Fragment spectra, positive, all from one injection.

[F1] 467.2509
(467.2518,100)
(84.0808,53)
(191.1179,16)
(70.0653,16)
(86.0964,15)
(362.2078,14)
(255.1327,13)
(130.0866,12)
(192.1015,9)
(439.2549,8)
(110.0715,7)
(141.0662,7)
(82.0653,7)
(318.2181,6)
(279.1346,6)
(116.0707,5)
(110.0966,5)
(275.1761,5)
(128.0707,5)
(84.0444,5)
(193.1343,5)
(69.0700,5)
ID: Ion formula probably C22H35N4O7+. A better scan would help confirm this. Elutes at 3.2 min.
Assigned peaks: 69.0700 C5H9+ | 70.0653 C4H8N+ | 82.0653 C5H8N+ | 84.0444 C4H6NO+ | 84.0808 C5H10N+ | 86.0964 C5H12N+ | 110.0715 C5H8N3+ | 110.0966 C7H12N+ | 116.0707 C5H10NO2+ | 128.0707 C6H10NO2+ | 130.0866 C6H12NO2+ | 141.0662 C6H9N2O2+ | 191.1179 C11H15N2O+ | 192.1015 C11H14NO2+ | 193.1343 C11H17N2O+ | 275.1761 C16H23N2O2+ | 279.1346 C14H19N2O4+ | 318.2181 C18H28N3O2+ | 362.2078 C19H28N3O4+ | 439.2549 C21H35N4O6+ (loss of CO) | 467.2518 C22H35N4O7+ (precursor)

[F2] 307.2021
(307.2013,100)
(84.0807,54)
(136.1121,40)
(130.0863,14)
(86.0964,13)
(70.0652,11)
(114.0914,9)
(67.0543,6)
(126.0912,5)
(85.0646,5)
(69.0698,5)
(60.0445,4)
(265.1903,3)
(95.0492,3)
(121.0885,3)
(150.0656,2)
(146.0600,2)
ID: Ion formula probably C17H27N2O3+. This spectrum alone may not be enough to confirm it. Elutes at 3.2 min.
Assigned peaks: 60.0445 C2H6NO+ | 67.0543 C5H7+ | 69.0698 C5H9+ | 70.0652 C4H8N+ | 84.0807 C5H10N+ | 85.0646 C5H9O+ | 86.0964 C5H12N+ | 95.0492 C6H7O+ | 114.0914 C6H12NO+ | 126.0912 C7H12NO+ | 130.0863 C6H12NO2+ | 136.1121 C9H14N+ | 146.0600 C9H8NO+ | 265.1903 C15H25N2O2+ (loss of C2H2O) | 307.2013 C17H27N2O3+ (precursor)

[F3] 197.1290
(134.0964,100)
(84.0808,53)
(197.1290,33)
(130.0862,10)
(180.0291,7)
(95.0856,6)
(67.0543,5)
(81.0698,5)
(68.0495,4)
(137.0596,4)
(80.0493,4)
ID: [M+H]+ of C10H16N2O2; best candidate, uncertain: alpha-Amino-1H-pyrrole-1-hexanoic acid, NC(CCCCn1cccc1)C(=O)O. Likely class: Carboxylic acids and derivatives. Elutes at 3.3 min.
Structure candidates for C10H16N2O2 [M+H]+, most likely first: alpha-Amino-1H-pyrrole-1-hexanoic acid, NC(CCCCn1cccc1)C(=O)O: 61% | Amyclenomycin, NC1C=CC(CCC(N)C(=O)O)C=C1: 3% | not listed: 36%
Assigned peaks: 67.0543 C5H7+ | 68.0495 C4H6N+ | 80.0493 C5H6N+ | 81.0698 C6H9+ | 84.0808 C5H10N+ | 95.0856 C7H11+ | 130.0862 C6H12NO2+ (loss of C4H5N) | 134.0964 C9H12N+ (loss of CH5NO2) | 137.0596 C8H9O2+ (loss of C2H8N2) | 197.1290 C10H17N2O2+ (precursor)

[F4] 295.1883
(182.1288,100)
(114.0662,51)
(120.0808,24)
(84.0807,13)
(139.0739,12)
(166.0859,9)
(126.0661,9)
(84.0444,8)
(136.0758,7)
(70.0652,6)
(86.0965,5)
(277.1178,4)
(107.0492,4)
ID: Low-mass fragments fit 126.0661 C5H8N3O+, 120.0808 C8H10N+, 114.0662 C4H8N3O+, 86.0965 C5H12N+, 84.0807 C5H10N+, 84.0444 C4H6NO+, 70.0652 C4H8N+. Formula candidates: C13H23N6O2+ (92% of fragment height). Elutes at 3.3 min.

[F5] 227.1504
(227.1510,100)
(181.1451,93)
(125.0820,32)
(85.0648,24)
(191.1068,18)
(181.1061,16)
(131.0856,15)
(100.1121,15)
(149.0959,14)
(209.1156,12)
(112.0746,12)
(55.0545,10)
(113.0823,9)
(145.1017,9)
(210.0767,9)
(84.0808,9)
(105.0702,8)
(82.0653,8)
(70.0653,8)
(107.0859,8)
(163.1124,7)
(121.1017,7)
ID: Ion formula probably C10H19N4O2+. Elutes at 3.3 min.
Assigned peaks: 55.0545 C4H7+ | 70.0653 C4H8N+ | 82.0653 C5H8N+ | 84.0808 C5H10N+ | 85.0648 C5H9O+ | 100.1121 C6H14N+ | 105.0702 C8H9+ | 107.0859 C8H11+ | 113.0823 C4H9N4+ | 125.0820 C5H9N4+ | 181.1451 C9H17N4+ (loss of CH2O2) | 209.1156 C10H15N3O2+• | 227.1510 C10H19N4O2+ (precursor)

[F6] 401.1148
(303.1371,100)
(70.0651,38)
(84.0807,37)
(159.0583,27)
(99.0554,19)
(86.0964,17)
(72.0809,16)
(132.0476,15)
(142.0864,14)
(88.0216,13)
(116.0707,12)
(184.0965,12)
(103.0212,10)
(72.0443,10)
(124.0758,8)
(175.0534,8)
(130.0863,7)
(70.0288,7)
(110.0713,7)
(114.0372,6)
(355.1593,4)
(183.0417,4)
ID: [M+H]+ of C13H25N2O8PS; best candidate, uncertain: S-acetylphosphopantotheine, CC(=O)SCCNC(=O)CCNC(=O)C(O)C(C)(C)COP(=O)(O)O. Likely class: Carboxylic acids and derivatives. Elutes at 3.3 min.
Structure candidates for C13H25N2O8PS [M+H]+, most likely first: S-acetylphosphopantotheine, CC(=O)SCCNC(=O)CCNC(=O)C(O)C(C)(C)COP(=O)(O)O: 57% | not listed: 43%
Assigned peaks: 70.0288 C3H4NO+ | 70.0651 C4H8N+ | 72.0443 C3H6NO+ | 72.0809 C4H10N+ | 84.0807 C5H10N+ | 86.0964 C5H12N+ | 88.0216 C3H6NS+ | 99.0554 C4H7N2O+ | 103.0212 C4H7OS+ | 114.0372 C5H8NS+ | 116.0707 C5H10NO2+ | 124.0758 C7H10NO+ | 130.0863 C6H12NO2+ | 132.0476 C5H10NOS+ | 142.0864 C7H12NO2+ | 159.0583 C6H11N2OS+ | 175.0534 C6H11N2O2S+ | 183.0417 C5H12O5P+ | 184.0965 C9H14NO3+ | 303.1371 C13H23N2O4S+ (loss of H3PO4)

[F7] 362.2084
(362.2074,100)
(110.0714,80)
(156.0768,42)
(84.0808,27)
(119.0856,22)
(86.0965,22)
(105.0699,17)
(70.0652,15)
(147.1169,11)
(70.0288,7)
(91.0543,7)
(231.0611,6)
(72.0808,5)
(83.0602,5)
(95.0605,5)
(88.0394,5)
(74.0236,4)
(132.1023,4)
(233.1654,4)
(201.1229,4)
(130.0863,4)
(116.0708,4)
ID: Ion formula probably C19H28N3O4+. This spectrum alone may not be enough to confirm it. Elutes at 3.3 min.
Structure candidates for C19H27N3O4 [M+H]+, most likely first: Val-Phe-Pro, CC(C)C(N)C(=O)NC(Cc1ccccc1)C(=O)N1CCCC1C(=O)O: 25% | not listed: 75%
Assigned peaks: 70.0288 C3H4NO+ | 70.0652 C4H8N+ | 72.0808 C4H10N+ | 74.0236 C2H4NO2+ | 83.0602 C4H7N2+ | 84.0808 C5H10N+ | 86.0965 C5H12N+ | 88.0394 C3H6NO2+ | 91.0543 C7H7+ | 95.0605 C5H7N2+ | 105.0699 C8H9+ | 110.0714 C5H8N3+ | 116.0708 C5H10NO2+ | 119.0856 C9H11+ | 130.0863 C6H12NO2+ | 132.1023 C6H14NO2+ | 147.1169 C11H15+ | 156.0768 C6H10N3O2+ | 201.1229 C9H17N2O3+ | 233.1654 C14H21N2O+ | 362.2074 C19H28N3O4+ (precursor)

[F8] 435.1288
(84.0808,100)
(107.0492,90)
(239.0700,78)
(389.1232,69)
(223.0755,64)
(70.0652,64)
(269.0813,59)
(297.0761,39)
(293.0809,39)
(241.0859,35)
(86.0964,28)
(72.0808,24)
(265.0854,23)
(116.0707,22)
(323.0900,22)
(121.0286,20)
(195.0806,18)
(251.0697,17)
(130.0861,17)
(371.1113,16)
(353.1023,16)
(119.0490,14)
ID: Mass differences fit CH2O2 to 389.1232, CH2O2 + H2O to 371.1113. Low-mass fragments fit 116.0707 C5H10NO2+, 107.0492 C7H7O+, 86.0964 C5H12N+, 84.0808 C5H10N+, 72.0808 C4H10N+, 70.0652 C4H8N+. Elutes at 3.3 min.

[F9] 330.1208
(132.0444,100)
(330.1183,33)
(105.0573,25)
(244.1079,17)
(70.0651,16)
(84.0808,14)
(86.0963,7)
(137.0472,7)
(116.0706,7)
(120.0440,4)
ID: Ion C15H16N5O4+, likely [M+H]+ of C15H15N5O4; structure open. Elutes at 3.3 min.
Assigned peaks: 70.0651 C4H8N+ | 84.0808 C5H10N+ | 105.0573 C7H7N+• | 116.0706 C5H10NO2+ | 120.0440 C7H6NO+ | 132.0444 C8H6NO+ | 244.1079 C13H14N3O2+ (loss of C2H2N2O2) | 330.1183 C15H16N5O4+ (precursor)

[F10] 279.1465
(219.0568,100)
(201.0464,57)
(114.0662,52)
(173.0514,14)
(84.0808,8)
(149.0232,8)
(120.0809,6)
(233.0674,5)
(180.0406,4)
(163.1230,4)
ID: Low-mass fragments fit 120.0809 C8H10N+, 114.0662 C4H8N3O+, 84.0808 C5H10N+. Elutes at 3.3 min.

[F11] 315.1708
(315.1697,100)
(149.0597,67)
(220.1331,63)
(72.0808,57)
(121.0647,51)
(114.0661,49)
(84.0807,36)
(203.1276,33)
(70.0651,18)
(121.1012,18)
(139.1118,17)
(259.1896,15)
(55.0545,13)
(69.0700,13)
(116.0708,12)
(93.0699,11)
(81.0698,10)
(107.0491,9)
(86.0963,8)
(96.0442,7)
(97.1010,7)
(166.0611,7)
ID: Formula candidates: C18H23N2O3+ (82% of fragment height). The first would be C18H22N2O3 as [M+H]+. Assuming C18H23N2O3+: main product ions: 220.1331 C13H18NO2+, 149.0597 C9H9O2+, 139.1118 C9H15O+, 121.1012 C9H13+, 121.0647 C8H9O+, 107.0491 C7H7O+, 97.1010 C7H13+, 96.0442 C5H6NO+, 93.0699 C7H9+, 86.0963 C5H12N+, 84.0807 C5H10N+, 81.0698 C6H9+, 72.0808 C4H10N+, 70.0651 C4H8N+, 69.0700 C5H9+, 55.0545 C4H7+. Elutes at 3.3 min.

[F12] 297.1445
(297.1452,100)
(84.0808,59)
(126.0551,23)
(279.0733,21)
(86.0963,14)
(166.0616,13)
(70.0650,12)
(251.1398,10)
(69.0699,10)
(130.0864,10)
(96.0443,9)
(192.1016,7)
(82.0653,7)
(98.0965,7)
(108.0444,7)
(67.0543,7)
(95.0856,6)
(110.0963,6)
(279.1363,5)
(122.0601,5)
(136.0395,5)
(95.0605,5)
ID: Ion C14H21N2O5+, likely [M+H]+ of C14H20N2O5; structure open. Likely class: Carboxylic acids and derivatives. Elutes at 3.3 min.
Structure candidates for C14H20N2O5 [M+H]+, most likely first: CC(=O)NC(CCCCn1ccc(=O)c(O)c1C)C(=O)O (in silico): 10% | CC(=O)NC(CCCCn1cc(O)c(=O)cc1C)C(=O)O (in silico): 7% | not listed: 83%
Assigned peaks: 67.0543 C5H7+ | 69.0699 C5H9+ | 70.0650 C4H8N+ | 82.0653 C5H8N+ | 84.0808 C5H10N+ | 86.0963 C5H12N+ | 95.0605 C5H7N2+ | 95.0856 C7H11+ | 96.0443 C5H6NO+ | 98.0965 C6H12N+ | 108.0444 C6H6NO+ | 110.0963 C7H12N+ | 122.0601 C7H8NO+ | 126.0551 C6H8NO2+ | 130.0864 C6H12NO2+ | 136.0395 C7H6NO2+ | 166.0616 C9H10O3+• | 192.1016 C11H14NO2+ | 251.1398 C13H19N2O3+ (loss of CH2O2) | 297.1452 C14H21N2O5+ (precursor)

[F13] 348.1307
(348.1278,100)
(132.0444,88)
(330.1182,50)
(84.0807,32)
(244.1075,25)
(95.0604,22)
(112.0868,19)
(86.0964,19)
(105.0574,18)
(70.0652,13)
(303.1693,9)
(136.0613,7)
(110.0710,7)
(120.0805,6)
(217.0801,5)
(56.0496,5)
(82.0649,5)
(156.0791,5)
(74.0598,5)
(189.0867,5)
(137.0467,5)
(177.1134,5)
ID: Formula candidates: C15H18N5O5+ (93% of fragment height). The first would be C15H17N5O5 as [M+H]+. Assuming C15H18N5O5+: main product ions: 330.1182 C15H16N5O4+, 244.1075 C13H14N3O2+, 189.0867 C7H13N2O4+, 177.1134 C9H13N4+, 137.0467 C5H5N4O+, 132.0444 C8H6NO+, 120.0805 C8H10N+, 112.0868 C5H10N3+, 110.0710 C5H8N3+, 95.0604 C5H7N2+, 86.0964 C5H12N+, 84.0807 C5H10N+, 82.0649 C5H8N+, 74.0598 C3H8NO+, 70.0652 C4H8N+, 56.0496 C3H6N+. Elutes at 3.3 min.

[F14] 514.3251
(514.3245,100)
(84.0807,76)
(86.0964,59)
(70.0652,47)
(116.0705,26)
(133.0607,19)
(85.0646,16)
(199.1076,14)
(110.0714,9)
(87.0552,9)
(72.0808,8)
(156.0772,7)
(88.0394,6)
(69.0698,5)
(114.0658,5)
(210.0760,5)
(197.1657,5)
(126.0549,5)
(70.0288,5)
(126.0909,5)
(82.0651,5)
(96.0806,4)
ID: Low-mass fragments fit 126.0549 C6H8NO2+, 116.0705 C5H10NO2+, 114.0658 C4H8N3O+, 110.0714 C5H8N3+, 96.0806 C6H10N+, 88.0394 C3H6NO2+, 87.0552 C3H7N2O+, 86.0964 C5H12N+, 84.0807 C5H10N+, 82.0651 C5H8N+, 72.0808 C4H10N+, 70.0652 C4H8N+, 70.0288 C3H4NO+, 69.0698 C5H9+. Formula candidates: C24H44N5O7+ (100% of fragment height). Elutes at 3.3 min.

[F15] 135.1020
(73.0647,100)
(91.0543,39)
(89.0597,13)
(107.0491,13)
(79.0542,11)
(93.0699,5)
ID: Likely 2-(2-Ethoxyethoxy)ethanol, CCOCCOCCO (C6H14O3, [M+H]+). Likely class: Organooxygen compounds. Elutes at 3.3 min.
Structure candidates for C6H14O3 [M+H]+, most likely first: 2-(2-Ethoxyethoxy)ethanol, CCOCCOCCO: 79% | not listed: 21%
Assigned peaks: 73.0647 C4H9O+ (*CCOCC) | 89.0597 C4H9O2+ (loss of C2H6O)

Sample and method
Sample origin: Mus musculus
Acquired on: Q Exactive
Method: Q Exactive
Material: feces
Strain: C57BL/6J
Dataset: Hyperglycemic Gut Antibiotic Resilience
Keywords: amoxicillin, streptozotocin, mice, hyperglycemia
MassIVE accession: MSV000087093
